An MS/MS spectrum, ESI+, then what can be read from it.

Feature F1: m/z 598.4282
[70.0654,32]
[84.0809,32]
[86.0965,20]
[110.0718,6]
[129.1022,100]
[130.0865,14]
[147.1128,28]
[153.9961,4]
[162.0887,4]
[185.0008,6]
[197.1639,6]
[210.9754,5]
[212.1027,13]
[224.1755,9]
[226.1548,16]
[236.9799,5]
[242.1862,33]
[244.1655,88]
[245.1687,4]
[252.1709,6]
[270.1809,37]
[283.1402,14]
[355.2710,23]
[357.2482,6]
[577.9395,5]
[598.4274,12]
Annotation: Tentative composition C29H56N7O6+. Retention 112 s.
Assigned peaks: 598.4274 = precursor; 355.2710 = C18H35N4O3+; 283.1402 = C12H19N4O4+; 270.1809 = C13H24N3O3+; 252.1709 = C13H22N3O2+; 244.1655 = C11H22N3O3+; 242.1862 = C12H24N3O2+; 226.1548 = C11H20N3O2+; 224.1755 = C12H22N3O+; 212.1027 = C9H14N3O3+; 197.1639 = C11H21N2O+; 147.1128 = C6H15N2O2+; 130.0865 = C6H12NO2+; 129.1022 = C6H13N2O+; 110.0718 = C5H8N3+; 86.0965 = C5H12N+; 84.0809 = C5H10N+; 70.0654 = C4H8N+

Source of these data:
Source given for the study: environmental samples
Instrument: Q Exactive
Method: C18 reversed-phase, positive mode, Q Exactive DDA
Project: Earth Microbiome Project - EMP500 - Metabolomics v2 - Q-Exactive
